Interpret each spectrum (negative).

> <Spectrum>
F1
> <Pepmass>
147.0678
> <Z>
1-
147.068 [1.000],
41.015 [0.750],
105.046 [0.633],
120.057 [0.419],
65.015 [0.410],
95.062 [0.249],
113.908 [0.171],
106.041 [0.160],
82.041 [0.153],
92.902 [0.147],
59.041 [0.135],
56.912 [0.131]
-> The ion is C7H7N4-. This scan alone may not settle the call. Confidence 0.97. Elutes at 83 s. CE 77.
Peak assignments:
- 147.068 C7H7N4- precursor
- 120.057 C6H6N3-
- 106.041 C5H4N3-
- 105.046 C6H5N2-
- 82.041 C3H4N3-
- 65.015 C3HN2-

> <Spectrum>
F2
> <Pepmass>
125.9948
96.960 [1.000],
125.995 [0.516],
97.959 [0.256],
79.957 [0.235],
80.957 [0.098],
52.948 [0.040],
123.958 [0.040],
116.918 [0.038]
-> [M-H]- of C2H6O4S, probably Ethyl sulfate, CCOS(=O)(=O)O. What was isolated is the M+1 isotope of that ion. Confidence 0.74. Elutes at 131 s. CE 77.

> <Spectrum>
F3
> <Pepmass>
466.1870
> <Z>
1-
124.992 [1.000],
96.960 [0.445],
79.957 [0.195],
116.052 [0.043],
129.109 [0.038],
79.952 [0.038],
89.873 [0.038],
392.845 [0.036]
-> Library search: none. Ranked ion formulas (unconfirmed): C18H32N3O9S- 0.42. Elutes at 128 s. CE 77.

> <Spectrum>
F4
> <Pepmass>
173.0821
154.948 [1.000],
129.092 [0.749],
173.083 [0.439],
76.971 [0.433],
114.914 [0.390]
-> Likely formula C8H14O4 ([M-H]-, ion C8H13O4-). The spectrum may be mixed. Elutes at 390 s. CE 77.

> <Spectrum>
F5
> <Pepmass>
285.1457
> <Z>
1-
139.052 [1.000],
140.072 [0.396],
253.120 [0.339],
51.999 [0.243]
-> Tentative composition C13H21N2O5-. Confidence 0.73. Elutes at 107 s. CE 77.
Peak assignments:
- 253.120 C12H17N2O4-
- 140.072 C7H10NO2-
- 139.052 C6H7N2O2-

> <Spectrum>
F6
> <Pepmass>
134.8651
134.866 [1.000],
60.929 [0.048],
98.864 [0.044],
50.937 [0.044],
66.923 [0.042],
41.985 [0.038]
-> Likely inorganic or metal-containing ion. Confidence 0.65. Elutes at 582 s. CE 77.

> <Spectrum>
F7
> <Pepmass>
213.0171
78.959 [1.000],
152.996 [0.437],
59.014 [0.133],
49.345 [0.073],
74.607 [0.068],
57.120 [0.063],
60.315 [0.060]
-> The ion is C5H10O7P-. Class: Glycerophospholipids. Confidence 1.00. Elutes at 573 s. CE 77.
Peak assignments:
- 152.996 C3H6O5P-
- 78.959 O3P-
- 59.014 C2H3O2-

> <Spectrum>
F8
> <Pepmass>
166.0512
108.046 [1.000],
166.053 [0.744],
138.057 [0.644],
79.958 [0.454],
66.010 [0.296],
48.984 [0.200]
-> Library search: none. No formula scored well. Neutral losses: CO to 138.057. Elutes at 113 s. CE 77.

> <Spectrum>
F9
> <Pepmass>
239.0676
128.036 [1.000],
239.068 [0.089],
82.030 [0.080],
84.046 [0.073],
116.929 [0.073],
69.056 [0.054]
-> Likely formula C10H12N2O5 ([M-H]-, ion C10H11N2O5-). Confidence 0.85. Elutes at 704 s. CE 77.
Peak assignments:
- 239.068 C10H11N2O5- precursor
- 128.036 C5H6NO3-
- 84.046 C4H6NO-
- 82.030 C4H4NO-
Candidates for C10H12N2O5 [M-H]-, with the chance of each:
- 32% O=C1CCC(C(=O)OC(=O)C2CCC(=O)N2)N1
- 12% O=C1CCC(C(=O)N2C(=O)CCC2C(=O)O)N1
- 3% O=C1CCCN1C(=O)OC(=O)N1CCCC1=O
- 53% other

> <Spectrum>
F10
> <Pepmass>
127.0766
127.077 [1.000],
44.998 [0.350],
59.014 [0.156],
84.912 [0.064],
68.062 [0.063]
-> Likely formula C7H12O2 ([M-H]-, ion C7H11O2-). Confidence 0.71. Elutes at 422 s. CE 77.
Peak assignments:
- 127.077 C7H11O2- precursor
- 59.014 C2H3O2-
- 44.998 CHO2-

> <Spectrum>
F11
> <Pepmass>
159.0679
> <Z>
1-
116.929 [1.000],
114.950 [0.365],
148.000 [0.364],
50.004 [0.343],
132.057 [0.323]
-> Likely inorganic or metal-containing ion. This scan alone may not settle the call. Confidence 0.78. The spectrum may be mixed. Elutes at 221 s. CE 77.

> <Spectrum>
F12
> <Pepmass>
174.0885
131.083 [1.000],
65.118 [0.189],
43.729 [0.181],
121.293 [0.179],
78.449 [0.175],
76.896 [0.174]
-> Likely formula C6H13N3O3 ([M-H]-, ion C6H12N3O3-). Class: Carboxylic acids and derivatives. This scan alone may not settle the call. Confidence 0.92. Elutes at 643 s. CE 77.
Peak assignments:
- 131.083 C5H11N2O2-
Candidates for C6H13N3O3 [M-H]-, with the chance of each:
- 32% Citrulline, NC(=O)NCCCC(N)C(=O)O
- 68% other

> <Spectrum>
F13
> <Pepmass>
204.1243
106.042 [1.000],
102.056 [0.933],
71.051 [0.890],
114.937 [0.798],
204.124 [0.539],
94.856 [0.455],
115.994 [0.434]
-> Tentatively Dexpanthenol, CC(C)(CO)C(O)C(=O)NCCCO (C9H19NO4, [M-H]-). Confidence 0.61. Elutes at 99 s. CE 77.
Peak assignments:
- 204.124 C9H18NO4- precursor
- 106.042 C7H6O-•
- 102.056 C4H8NO2-
- 71.051 C4H7O-
Candidates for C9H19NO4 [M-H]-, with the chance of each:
- 61% Dexpanthenol, CC(C)(CO)C(O)C(=O)NCCCO
- 39% other

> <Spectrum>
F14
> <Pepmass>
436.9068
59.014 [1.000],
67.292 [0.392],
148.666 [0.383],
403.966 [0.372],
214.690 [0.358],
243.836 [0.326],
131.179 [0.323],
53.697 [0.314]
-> Reads as salt cluster ion (C5H7O14PNa5-). This scan alone may not settle the call. Confidence 0.83. Elutes at 496 s. CE 77.

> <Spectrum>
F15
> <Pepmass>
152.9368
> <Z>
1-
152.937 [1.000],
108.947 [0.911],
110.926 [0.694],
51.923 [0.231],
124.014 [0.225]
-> Likely inorganic or metal-containing ion. Confidence 0.65. Elutes at 478 s. CE 77.

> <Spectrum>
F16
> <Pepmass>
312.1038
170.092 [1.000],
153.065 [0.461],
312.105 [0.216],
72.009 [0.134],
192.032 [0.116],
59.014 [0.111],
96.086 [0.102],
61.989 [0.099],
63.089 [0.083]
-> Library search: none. No formula scored well. Elutes at 299 s. CE 77.

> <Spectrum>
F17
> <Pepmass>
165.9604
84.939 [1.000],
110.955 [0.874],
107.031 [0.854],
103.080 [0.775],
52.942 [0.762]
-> Likely inorganic or metal-containing ion. Confidence 0.65. Elutes at 691 s. CE 77.

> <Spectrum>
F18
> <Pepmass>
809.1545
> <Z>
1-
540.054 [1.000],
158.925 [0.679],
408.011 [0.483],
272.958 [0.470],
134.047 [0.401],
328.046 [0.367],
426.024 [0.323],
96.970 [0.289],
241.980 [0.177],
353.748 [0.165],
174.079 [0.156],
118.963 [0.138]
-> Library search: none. No formula scored well. Elutes at 688 s. CE 77.

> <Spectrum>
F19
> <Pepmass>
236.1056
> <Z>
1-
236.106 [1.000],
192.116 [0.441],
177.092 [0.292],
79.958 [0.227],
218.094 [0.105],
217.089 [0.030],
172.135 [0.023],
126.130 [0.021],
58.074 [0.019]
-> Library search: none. No formula scored well. Neutral losses: H2O to 218.094, CO2 to 192.116. Elutes at 90 s. CE 77.

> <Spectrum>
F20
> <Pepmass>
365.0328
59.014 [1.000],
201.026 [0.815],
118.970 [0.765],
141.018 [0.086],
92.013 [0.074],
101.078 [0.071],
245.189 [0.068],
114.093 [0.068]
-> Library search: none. Ranked ion formulas (unconfirmed): C10H14N4O7PS- 0.47. Elutes at 532 s. CE 77.

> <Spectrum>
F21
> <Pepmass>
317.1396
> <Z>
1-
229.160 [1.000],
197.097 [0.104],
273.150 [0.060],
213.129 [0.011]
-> Likely formula C18H22O5 ([M-H]-, ion C18H21O5-). Confidence 0.78. Elutes at 43 s. CE 77.
Peak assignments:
- 273.150 C17H21O3-
- 229.160 C16H21O-
- 197.097 C14H13O-

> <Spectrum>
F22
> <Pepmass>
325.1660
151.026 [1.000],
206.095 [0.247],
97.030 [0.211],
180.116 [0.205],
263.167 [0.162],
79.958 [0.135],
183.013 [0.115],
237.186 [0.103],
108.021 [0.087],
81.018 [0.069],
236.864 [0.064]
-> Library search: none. No formula scored well. The spectrum may be mixed. Elutes at 219 s. CE 77.

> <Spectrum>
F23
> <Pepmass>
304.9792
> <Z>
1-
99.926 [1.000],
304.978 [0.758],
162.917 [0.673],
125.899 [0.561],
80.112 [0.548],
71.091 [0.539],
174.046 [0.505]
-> Likely inorganic or metal-containing ion. This scan alone may not settle the call. Confidence 0.78. Elutes at 254 s. CE 77.

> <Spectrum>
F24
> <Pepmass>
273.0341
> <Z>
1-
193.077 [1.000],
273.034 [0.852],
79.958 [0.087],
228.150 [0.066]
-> [M-H]- of C13H10N2O3S, probably Ensulizole, O=S(=O)(O)c1ccc2nc(-c3ccccc3)[nH]c2c1. Class: Benzimidazoles. Confidence 0.90. Elutes at 193 s. CE 77.
Peak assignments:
- 273.034 C13H9N2O3S- precursor
- 193.077 C13H9N2- (piece *c1ccc2nc(-c3ccccc3)[nH]c2c1)
Candidates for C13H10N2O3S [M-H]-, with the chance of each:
- 90% Ensulizole, O=S(=O)(O)c1ccc2nc(-c3ccccc3)[nH]c2c1
- 10% other

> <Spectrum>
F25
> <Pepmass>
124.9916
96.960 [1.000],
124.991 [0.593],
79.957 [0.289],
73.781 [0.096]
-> [M-H]- of C2H6O4S, probably Ethyl sulfate, CCOS(=O)(=O)O. Class: Organic sulfuric acids and derivatives. Confidence 0.80. Elutes at 137 s. CE 77.
Peak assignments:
- 124.991 C2H5O4S- precursor
- 96.960 HO4S- hydrogen sulfate
Candidates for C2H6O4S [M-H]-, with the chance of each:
- 80% Ethyl sulfate, CCOS(=O)(=O)O
- 20% other

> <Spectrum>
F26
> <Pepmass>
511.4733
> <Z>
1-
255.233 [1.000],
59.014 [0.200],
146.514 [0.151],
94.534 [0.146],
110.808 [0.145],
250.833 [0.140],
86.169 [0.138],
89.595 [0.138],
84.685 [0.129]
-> The ion is C32H63O4-. Confidence 0.97. Elutes at 48 s. CE 77.
Peak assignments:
- 255.233 C16H31O2-
- 59.014 C2H3O2-

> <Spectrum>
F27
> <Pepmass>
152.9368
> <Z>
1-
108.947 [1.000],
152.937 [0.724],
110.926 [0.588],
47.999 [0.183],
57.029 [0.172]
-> Likely inorganic or metal-containing ion. Confidence 0.65. Elutes at 446 s. CE 77.

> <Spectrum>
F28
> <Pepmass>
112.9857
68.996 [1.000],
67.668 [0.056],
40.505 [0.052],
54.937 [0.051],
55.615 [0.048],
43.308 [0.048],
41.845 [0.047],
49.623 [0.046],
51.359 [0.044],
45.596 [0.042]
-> [M-H]- of C2HF3O2, probably Trifluoroacetic acid, O=C(O)C(F)(F)F. Class: Carboxylic acids and derivatives. This scan alone may not settle the call. Confidence 0.77. Elutes at 69 s. CE 77.
Peak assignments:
- 68.996 CF3-
Candidates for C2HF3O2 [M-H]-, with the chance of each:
- 77% Trifluoroacetic acid, O=C(O)C(F)(F)F
- 23% other

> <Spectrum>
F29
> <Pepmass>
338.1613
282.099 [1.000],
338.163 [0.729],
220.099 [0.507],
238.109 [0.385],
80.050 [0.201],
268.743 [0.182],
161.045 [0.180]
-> Tentative composition C17H24NO6-. Confidence 0.74. Elutes at 124 s. CE 77.
Peak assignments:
- 338.163 C17H24NO6- precursor
- 282.099 C13H16NO6-
- 238.109 C12H16NO4-
- 80.050 C5H6N-
Candidates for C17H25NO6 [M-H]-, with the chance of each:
- 20% CCOC(=O)c1c(CCCC(=O)O)[nH]c(C(=O)OC(C)(C)C)c1C
- 14% CCOC(=O)Cc1[nH]c(C(=O)OC(C)(C)C)c(C)c1C(=O)OCC
- 5% CCCOC(=O)c1[nH]c(COC(C)=O)c(C(=O)OC(C)(C)C)c1C
- 61% other

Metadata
Organism or sample type: Escherichia coli
Instrument: Thermo Orbitrap Exploris 240
Material: bacterial cell pellet
Strain: clinical isolate
Time: 0 h
Dose: 4x MIC
Study: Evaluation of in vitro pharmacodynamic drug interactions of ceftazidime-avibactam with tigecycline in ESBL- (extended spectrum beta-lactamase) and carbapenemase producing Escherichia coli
